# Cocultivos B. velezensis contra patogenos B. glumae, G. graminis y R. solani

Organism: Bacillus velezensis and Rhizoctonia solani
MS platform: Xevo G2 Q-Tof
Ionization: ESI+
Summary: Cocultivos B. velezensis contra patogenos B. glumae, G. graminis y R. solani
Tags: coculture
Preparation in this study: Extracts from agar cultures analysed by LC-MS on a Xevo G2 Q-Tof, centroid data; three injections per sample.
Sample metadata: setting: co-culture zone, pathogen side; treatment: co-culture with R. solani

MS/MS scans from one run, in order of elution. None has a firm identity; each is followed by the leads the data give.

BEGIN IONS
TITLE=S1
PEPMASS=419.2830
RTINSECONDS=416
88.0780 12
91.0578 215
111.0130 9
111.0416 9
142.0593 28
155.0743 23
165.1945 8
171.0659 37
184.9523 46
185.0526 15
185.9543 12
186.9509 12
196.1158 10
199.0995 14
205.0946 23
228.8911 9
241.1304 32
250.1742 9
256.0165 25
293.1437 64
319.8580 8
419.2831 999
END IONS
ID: Tentative composition C25H39O5+. A better scan would help confirm this.

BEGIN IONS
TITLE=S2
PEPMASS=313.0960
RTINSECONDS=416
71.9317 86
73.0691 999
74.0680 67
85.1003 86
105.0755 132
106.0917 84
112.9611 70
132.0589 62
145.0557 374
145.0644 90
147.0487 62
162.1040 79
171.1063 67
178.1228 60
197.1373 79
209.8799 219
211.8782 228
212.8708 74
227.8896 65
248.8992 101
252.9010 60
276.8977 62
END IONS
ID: Not annotated.

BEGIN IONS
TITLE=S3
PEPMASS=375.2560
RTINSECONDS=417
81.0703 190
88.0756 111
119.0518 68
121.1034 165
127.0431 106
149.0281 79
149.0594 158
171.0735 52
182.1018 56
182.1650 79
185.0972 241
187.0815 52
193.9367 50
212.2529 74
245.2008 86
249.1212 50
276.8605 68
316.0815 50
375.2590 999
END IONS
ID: Fragments with one fitting formula: 88.0756 C4H10NO+, 81.0703 C6H9+.

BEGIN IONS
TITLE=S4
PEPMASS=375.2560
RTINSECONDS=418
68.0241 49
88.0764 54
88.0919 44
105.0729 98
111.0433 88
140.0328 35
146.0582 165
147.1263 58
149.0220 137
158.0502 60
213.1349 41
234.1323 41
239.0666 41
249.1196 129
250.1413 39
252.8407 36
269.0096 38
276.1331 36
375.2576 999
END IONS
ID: The ion is C23H35O4+. A better scan would help confirm this.

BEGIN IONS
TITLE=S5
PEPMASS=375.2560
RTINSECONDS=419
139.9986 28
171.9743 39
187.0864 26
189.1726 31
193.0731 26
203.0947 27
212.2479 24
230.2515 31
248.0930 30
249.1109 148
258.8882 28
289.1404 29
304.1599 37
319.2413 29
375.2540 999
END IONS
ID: Tentative composition C23H35O4+. A better scan would help confirm this.

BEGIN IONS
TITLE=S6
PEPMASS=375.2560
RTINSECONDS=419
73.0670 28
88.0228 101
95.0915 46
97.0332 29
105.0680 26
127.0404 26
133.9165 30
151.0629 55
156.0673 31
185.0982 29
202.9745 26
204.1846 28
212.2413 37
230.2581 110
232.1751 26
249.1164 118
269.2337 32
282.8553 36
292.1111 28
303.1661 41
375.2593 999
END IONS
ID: Fragments with one fitting formula: 156.0673 C7H10NO3+, 127.0404 C6H7O3+.

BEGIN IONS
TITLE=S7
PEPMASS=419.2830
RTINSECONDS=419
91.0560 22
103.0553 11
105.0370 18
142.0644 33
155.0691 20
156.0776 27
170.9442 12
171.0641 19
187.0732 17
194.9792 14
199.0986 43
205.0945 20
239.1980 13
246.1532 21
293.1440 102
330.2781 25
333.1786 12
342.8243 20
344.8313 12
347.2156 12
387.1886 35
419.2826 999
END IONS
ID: Tentative composition C25H39O5+.

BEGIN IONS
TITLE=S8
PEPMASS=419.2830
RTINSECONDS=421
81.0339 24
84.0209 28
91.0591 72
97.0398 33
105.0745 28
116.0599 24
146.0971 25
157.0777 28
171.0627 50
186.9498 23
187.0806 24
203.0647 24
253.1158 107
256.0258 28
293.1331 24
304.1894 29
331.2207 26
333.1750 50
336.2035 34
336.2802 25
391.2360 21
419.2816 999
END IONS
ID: Tentative composition C25H39O5+. A better scan would help confirm this.

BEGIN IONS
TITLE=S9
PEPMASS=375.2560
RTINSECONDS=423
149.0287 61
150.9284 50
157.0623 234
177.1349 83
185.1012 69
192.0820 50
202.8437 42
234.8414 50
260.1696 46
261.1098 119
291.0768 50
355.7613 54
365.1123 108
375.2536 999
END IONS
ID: Tentative composition C23H35O4+. A better scan would help confirm this.

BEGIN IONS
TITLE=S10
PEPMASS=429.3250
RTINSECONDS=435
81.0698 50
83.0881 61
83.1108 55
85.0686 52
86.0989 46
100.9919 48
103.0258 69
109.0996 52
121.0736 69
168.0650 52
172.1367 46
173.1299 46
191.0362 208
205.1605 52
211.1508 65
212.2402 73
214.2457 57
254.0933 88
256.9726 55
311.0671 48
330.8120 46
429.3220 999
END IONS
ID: Fragments with one fitting formula: 173.1299 C8H17N2O2+, 81.0698 C6H9+.

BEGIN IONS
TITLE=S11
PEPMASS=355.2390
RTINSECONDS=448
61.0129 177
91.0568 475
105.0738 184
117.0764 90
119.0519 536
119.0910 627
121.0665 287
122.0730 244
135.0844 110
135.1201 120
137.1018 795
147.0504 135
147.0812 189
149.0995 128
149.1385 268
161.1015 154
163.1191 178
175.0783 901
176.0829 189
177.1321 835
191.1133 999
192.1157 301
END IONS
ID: No annotation.

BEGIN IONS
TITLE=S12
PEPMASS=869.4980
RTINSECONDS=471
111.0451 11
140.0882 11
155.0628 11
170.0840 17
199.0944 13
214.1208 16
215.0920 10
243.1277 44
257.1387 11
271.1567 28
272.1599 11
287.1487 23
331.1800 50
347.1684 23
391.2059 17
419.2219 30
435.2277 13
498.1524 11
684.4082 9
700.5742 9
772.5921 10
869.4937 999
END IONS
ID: Fragments with one fitting formula: 111.0451 C6H7O2+.

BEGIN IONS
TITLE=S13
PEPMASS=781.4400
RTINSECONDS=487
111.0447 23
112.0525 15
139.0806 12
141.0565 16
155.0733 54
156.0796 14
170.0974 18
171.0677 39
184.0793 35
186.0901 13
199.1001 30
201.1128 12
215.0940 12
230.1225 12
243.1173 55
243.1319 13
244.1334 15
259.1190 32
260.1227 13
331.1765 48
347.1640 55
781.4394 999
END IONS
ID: Fragments with one fitting formula: 171.0677 C9H7N4+, 170.0974 C12H12N+, 111.0447 C6H7O2+.

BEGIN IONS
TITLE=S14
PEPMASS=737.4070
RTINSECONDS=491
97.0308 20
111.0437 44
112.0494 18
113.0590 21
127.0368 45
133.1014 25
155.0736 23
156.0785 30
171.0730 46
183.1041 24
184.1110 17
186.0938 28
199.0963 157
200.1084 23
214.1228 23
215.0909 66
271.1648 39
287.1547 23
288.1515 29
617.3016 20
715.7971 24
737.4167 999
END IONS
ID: Fragments with one fitting formula: 133.1014 C10H13+.

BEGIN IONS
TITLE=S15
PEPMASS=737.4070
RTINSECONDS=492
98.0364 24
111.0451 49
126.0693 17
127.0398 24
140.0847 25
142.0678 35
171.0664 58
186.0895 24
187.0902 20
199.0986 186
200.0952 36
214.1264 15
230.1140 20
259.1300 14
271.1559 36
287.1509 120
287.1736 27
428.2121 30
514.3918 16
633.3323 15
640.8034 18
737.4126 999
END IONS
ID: Fragments with one fitting formula: 127.0398 C6H7O3+, 111.0451 C6H7O2+.
